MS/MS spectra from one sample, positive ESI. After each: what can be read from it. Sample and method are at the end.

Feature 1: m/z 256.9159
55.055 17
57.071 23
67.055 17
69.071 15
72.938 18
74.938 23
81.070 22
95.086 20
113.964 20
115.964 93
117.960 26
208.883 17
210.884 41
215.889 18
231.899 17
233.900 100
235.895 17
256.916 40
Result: Low-mass fragments fit 55.055 C4H7+. No confident formula. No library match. Retention 5.8 min.

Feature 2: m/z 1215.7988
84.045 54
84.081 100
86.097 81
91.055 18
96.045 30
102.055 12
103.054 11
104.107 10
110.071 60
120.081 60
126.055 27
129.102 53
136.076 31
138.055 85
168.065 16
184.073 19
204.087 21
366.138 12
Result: Low-mass fragments fit 126.055 C6H8NO2+, 120.081 C8H10N+, 110.071 C5H8N3+, 96.045 C5H6NO+, 91.055 C7H7+, 86.097 C5H12N+, 84.081 C5H10N+, 84.045 C4H6NO+. Often a marker: 120.081 (phenylalanine immonium), 110.071 (histidine immonium), 91.055 (benzyl or tropylium); isomers are possible. No confident formula. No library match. Retention 5.9 min.

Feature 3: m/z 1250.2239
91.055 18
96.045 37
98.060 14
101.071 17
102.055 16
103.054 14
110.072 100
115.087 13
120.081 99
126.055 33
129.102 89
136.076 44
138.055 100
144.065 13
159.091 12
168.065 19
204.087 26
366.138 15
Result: Low-mass fragments fit 126.055 C6H8NO2+, 120.081 C8H10N+, 110.072 C5H8N3+, 102.055 C4H8NO2+, 101.071 C4H9N2O+, 98.060 C5H8NO+, 96.045 C5H6NO+, 91.055 C7H7+. Often a marker: 120.081 (phenylalanine immonium), 110.072 (histidine immonium), 91.055 (benzyl or tropylium); isomers are possible. No confident formula. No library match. Retention 6.0 min.

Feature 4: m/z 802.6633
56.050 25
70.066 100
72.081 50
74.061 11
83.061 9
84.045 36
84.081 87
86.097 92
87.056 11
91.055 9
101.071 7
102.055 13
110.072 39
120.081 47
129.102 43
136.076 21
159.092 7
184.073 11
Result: Low-mass fragments fit 120.081 C8H10N+, 110.072 C5H8N3+, 86.097 C5H12N+, 84.081 C5H10N+, 84.045 C4H6NO+, 72.081 C4H10N+, 70.066 C4H8N+, 56.050 C3H6N+. Often a marker: 120.081 (phenylalanine immonium), 110.072 (histidine immonium), 84.081 (lysine or pipecolate immonium); isomers are possible. No confident formula. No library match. Retention 6.0 min.

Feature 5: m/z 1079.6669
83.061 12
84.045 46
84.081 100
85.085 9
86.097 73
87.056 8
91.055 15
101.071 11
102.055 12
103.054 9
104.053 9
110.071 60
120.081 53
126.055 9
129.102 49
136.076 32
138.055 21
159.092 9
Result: Low-mass fragments fit 120.081 C8H10N+, 110.071 C5H8N3+, 102.055 C4H8NO2+, 91.055 C7H7+, 86.097 C5H12N+, 84.081 C5H10N+, 84.045 C4H6NO+, 83.061 C4H7N2+. Often a marker: 120.081 (phenylalanine immonium), 110.071 (histidine immonium), 86.097 (leucine or isoleucine immonium); isomers are possible. No confident formula. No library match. Retention 6.1 min.

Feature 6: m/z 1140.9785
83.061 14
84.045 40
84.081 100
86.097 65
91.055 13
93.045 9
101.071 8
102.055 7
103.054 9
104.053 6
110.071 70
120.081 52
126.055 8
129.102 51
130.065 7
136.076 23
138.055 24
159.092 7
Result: Low-mass fragments fit 120.081 C8H10N+, 110.071 C5H8N3+, 103.054 C8H7+, 91.055 C7H7+, 86.097 C5H12N+, 84.081 C5H10N+, 84.045 C4H6NO+, 83.061 C4H7N2+. Often a marker: 120.081 (phenylalanine immonium), 110.071 (histidine immonium), 86.097 (leucine or isoleucine immonium); isomers are possible. No confident formula. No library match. Retention 6.1 min.

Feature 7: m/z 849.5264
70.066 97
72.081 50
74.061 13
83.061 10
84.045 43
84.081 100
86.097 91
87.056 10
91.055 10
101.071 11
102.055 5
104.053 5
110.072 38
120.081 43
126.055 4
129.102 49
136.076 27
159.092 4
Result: Low-mass fragments fit 120.081 C8H10N+, 110.072 C5H8N3+, 86.097 C5H12N+, 84.081 C5H10N+, 84.045 C4H6NO+, 74.061 C3H8NO+, 72.081 C4H10N+, 70.066 C4H8N+. Often a marker: 120.081 (phenylalanine immonium), 110.072 (histidine immonium), 86.097 (leucine or isoleucine immonium); isomers are possible. No confident formula. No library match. Retention 6.1 min.

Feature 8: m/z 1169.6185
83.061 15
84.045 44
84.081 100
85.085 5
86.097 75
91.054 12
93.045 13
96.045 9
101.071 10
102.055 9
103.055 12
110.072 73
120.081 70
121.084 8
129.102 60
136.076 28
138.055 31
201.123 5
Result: Low-mass fragments fit 136.076 C8H10NO+, 120.081 C8H10N+, 110.072 C5H8N3+, 93.045 C5H5N2+, 86.097 C5H12N+, 84.081 C5H10N+, 84.045 C4H6NO+, 83.061 C4H7N2+. Often a marker: 136.076 (tyrosine immonium), 120.081 (phenylalanine immonium), 110.072 (histidine immonium); isomers are possible. No confident formula. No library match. Retention 6.1 min.

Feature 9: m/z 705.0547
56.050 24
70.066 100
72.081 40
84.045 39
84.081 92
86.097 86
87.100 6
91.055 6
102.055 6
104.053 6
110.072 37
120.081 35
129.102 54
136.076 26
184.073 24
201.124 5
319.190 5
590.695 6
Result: Low-mass fragments fit 120.081 C8H10N+, 110.072 C5H8N3+, 86.097 C5H12N+, 84.081 C5H10N+, 84.045 C4H6NO+, 72.081 C4H10N+, 70.066 C4H8N+, 56.050 C3H6N+. Often a marker: 120.081 (phenylalanine immonium), 110.072 (histidine immonium), 84.081 (lysine or pipecolate immonium); isomers are possible. No confident formula. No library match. Retention 6.1 min.

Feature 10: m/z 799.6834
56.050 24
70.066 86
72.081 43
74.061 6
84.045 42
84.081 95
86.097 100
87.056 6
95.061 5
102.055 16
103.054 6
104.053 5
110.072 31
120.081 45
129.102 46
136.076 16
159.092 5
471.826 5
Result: Low-mass fragments fit 136.076 C8H10NO+, 120.081 C8H10N+, 86.097 C5H12N+, 84.081 C5H10N+, 84.045 C4H6NO+, 72.081 C4H10N+, 70.066 C4H8N+, 56.050 C3H6N+. Often a marker: 136.076 (tyrosine immonium), 120.081 (phenylalanine immonium), 86.097 (leucine or isoleucine immonium); isomers are possible. No confident formula. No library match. Retention 6.1 min.

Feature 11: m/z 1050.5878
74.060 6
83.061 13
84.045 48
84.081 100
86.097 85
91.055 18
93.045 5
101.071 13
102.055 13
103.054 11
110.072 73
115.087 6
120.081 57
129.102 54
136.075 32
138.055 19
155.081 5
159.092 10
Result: Low-mass fragments fit 138.055 C7H8NO2+, 120.081 C8H10N+, 110.072 C5H8N3+, 101.071 C4H9N2O+, 91.055 C7H7+, 86.097 C5H12N+, 84.081 C5H10N+, 84.045 C4H6NO+. Often a marker: 120.081 (phenylalanine immonium), 110.072 (histidine immonium), 91.055 (benzyl or tropylium); isomers are possible. No confident formula. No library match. Retention 6.2 min.

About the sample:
Species: Mus musculus
MS platform: Q Exactive
Preparation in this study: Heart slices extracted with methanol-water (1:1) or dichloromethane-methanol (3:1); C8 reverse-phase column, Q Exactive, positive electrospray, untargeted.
Latitude and longitude as deposited: 35.19 N, 97.44 W
Material: heart slices
Method: C8 column, positive mode, Q Exactive
Extract: methanol-water (1:1)
Study: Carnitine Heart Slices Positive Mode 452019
